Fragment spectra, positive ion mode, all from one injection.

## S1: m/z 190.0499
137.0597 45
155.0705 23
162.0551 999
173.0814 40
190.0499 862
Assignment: [M+H]+ of C10H7NO3; best candidate, uncertain: Kynurenic acid, O=C(O)c1cc(=O)c2ccccc2[nH]1. (p = 0.63). Observed at 177 s.
Assigned peaks: 162.0551 C9H8NO2+ loss of CO | 190.0499 precursor
Possible structures for C10H7NO3 [M+H]+ (probability): Kynurenic acid, O=C(O)c1cc(=O)c2ccccc2[nH]1, p=0.63 | 8-hydroxy-2-quinolinecarboxylic acid, O=C(O)c1ccc2cccc(O)c2n1, p=0.06 | none of these, p=0.31

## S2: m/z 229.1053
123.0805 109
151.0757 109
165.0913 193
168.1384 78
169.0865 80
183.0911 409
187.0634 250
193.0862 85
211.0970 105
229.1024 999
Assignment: No annotation. Observed at 221 s.

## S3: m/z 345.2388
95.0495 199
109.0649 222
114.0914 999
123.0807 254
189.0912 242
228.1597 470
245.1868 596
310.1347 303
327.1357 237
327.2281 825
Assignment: Likely formula C17H32N2O5 ([M+H]+, ion C17H33N2O5+). Likely class: Fatty Acyls. A better scan would help confirm this. (p = 0.91). Observed at 244 s.
Assigned peaks: 95.0495 C6H7O+ | 109.0649 C7H9O+ | 114.0914 C6H12NO+ | 189.0912 C12H13O2+ | 228.1597 C12H22NO3+ | 245.1868 C12H25N2O3+ | 327.2281 C17H31N2O4+ loss of H2O

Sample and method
Source given for the study: environmental samples
MS platform: Q Exactive
Extract: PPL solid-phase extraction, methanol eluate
Time: initial
Material: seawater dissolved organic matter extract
Setting: dark incubation experiment
Project: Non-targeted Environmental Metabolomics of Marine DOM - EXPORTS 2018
